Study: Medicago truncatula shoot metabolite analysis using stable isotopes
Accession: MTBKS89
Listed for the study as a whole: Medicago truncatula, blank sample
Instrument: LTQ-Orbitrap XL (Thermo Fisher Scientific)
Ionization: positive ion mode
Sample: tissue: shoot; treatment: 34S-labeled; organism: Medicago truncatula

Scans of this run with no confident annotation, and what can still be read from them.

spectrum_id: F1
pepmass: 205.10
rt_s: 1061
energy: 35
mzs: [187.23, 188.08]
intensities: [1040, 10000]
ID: Best ion formula, uncertain: C11H13N2O2+. This spectrum alone may not be enough to confirm it.

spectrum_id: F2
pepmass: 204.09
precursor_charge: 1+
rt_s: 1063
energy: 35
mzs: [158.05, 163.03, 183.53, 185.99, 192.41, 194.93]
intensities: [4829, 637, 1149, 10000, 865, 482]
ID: Best ion formula, uncertain: C8H14NO5+. This spectrum alone may not be enough to confirm it.

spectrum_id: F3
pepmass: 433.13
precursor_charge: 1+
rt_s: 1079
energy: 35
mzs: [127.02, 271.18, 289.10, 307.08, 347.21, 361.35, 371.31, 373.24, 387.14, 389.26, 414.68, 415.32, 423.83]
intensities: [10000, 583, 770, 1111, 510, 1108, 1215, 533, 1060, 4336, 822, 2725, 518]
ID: Best ion formula, uncertain: C18H25O12+. This spectrum alone may not be enough to confirm it.

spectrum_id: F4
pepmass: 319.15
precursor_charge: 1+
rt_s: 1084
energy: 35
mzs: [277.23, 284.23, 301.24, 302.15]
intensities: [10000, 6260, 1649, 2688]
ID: Best ion formula, uncertain: C18H23O5+. This spectrum alone may not be enough to confirm it.

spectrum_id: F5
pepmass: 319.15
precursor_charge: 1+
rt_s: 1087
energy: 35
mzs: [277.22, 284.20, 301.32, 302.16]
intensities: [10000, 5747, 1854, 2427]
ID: Best ion formula, uncertain: C18H23O5+. This spectrum alone may not be enough to confirm it.

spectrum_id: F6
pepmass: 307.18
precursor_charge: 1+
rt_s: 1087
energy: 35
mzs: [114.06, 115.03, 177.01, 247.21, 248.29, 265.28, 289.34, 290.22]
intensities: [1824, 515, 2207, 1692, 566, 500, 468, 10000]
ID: Best ion formula, uncertain: C15H23N4O3+. This spectrum alone may not be enough to confirm it.

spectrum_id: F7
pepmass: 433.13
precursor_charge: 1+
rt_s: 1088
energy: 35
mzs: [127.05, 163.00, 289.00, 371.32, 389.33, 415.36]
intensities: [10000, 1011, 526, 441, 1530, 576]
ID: Best ion formula, uncertain: C18H25O12+. This spectrum alone may not be enough to confirm it.

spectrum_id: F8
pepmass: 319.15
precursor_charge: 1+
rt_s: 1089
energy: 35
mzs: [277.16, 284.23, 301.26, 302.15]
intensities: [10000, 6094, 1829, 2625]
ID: Best ion formula, uncertain: C18H23O5+. This spectrum alone may not be enough to confirm it.

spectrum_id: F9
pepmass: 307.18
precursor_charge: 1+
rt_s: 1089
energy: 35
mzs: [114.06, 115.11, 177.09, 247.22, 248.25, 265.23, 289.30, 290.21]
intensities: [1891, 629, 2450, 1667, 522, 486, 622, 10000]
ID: Best ion formula, uncertain: C15H23N4O3+. This spectrum alone may not be enough to confirm it.

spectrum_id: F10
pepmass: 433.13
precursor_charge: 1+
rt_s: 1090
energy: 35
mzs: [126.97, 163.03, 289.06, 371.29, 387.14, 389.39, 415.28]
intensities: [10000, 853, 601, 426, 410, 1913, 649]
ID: Best ion formula, uncertain: C18H25O12+. This spectrum alone may not be enough to confirm it.

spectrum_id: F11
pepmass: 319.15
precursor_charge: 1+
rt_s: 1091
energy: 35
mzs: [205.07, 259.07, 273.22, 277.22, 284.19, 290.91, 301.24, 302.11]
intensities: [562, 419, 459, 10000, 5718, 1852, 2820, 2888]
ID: Best ion formula, uncertain: C18H23O5+. This spectrum alone may not be enough to confirm it.

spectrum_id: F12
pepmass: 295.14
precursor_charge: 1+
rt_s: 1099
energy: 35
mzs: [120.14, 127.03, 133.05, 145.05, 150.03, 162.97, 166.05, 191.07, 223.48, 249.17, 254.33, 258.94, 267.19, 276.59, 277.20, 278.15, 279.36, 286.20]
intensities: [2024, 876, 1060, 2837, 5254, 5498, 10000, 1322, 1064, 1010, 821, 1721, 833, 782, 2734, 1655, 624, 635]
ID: Best ion formula, uncertain: C12H23O8+. This spectrum alone may not be enough to confirm it.

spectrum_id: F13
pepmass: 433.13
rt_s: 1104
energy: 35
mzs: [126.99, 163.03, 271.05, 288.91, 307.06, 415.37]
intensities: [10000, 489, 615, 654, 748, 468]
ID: Best ion formula, uncertain: C18H25O12+. This spectrum alone may not be enough to confirm it.

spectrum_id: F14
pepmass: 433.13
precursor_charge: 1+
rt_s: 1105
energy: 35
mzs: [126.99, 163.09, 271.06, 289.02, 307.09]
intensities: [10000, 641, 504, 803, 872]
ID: Best ion formula, uncertain: C18H25O12+. This spectrum alone may not be enough to confirm it.

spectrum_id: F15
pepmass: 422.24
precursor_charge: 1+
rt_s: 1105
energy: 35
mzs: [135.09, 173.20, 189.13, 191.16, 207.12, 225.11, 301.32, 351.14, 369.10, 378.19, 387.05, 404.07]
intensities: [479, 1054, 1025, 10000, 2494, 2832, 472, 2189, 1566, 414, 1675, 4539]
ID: Best ion formula, uncertain: C19H36NO9+. This spectrum alone may not be enough to confirm it.

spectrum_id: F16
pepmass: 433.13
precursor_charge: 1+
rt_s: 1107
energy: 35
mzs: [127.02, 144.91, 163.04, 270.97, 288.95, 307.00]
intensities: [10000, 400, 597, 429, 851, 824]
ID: Best ion formula, uncertain: C18H25O12+. This spectrum alone may not be enough to confirm it.

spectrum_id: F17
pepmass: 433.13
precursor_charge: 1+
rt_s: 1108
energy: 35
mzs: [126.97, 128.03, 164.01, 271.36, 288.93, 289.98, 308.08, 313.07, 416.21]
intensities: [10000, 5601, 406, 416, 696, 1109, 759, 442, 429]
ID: Best ion formula, uncertain: C18H25O12+. This spectrum alone may not be enough to confirm it.

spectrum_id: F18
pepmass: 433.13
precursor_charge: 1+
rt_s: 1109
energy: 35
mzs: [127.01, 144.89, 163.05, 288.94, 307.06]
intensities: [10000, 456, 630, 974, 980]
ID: Best ion formula, uncertain: C18H25O12+. This spectrum alone may not be enough to confirm it.

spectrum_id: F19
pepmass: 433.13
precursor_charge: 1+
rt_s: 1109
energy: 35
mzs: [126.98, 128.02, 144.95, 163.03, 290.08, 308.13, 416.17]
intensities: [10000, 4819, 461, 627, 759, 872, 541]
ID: Best ion formula, uncertain: C18H25O12+. This spectrum alone may not be enough to confirm it.

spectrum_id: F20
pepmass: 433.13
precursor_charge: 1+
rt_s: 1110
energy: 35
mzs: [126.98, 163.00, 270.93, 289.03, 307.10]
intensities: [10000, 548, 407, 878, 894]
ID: Best ion formula, uncertain: C18H25O12+. This spectrum alone may not be enough to confirm it.

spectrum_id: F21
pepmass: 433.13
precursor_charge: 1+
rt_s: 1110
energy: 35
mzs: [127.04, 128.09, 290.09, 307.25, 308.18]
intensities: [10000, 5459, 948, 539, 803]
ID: Best ion formula, uncertain: C18H25O12+. This spectrum alone may not be enough to confirm it.

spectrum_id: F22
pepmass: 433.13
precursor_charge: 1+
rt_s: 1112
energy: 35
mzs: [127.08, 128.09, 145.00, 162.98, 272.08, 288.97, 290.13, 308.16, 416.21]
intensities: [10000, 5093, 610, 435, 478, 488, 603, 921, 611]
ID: Best ion formula, uncertain: C18H25O12+. This spectrum alone may not be enough to confirm it.

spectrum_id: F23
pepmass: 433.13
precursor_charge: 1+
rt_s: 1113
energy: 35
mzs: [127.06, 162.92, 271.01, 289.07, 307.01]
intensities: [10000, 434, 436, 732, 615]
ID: Best ion formula, uncertain: C18H25O12+. This spectrum alone may not be enough to confirm it.

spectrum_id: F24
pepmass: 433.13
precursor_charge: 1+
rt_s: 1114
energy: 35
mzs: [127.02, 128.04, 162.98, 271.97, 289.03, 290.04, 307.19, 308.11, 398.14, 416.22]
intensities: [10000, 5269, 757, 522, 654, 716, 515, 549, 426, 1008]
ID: Best ion formula, uncertain: C18H25O12+. This spectrum alone may not be enough to confirm it.

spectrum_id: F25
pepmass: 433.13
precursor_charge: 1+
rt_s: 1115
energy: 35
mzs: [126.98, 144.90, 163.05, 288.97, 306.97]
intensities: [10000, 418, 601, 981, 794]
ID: Best ion formula, uncertain: C18H25O12+. This spectrum alone may not be enough to confirm it.
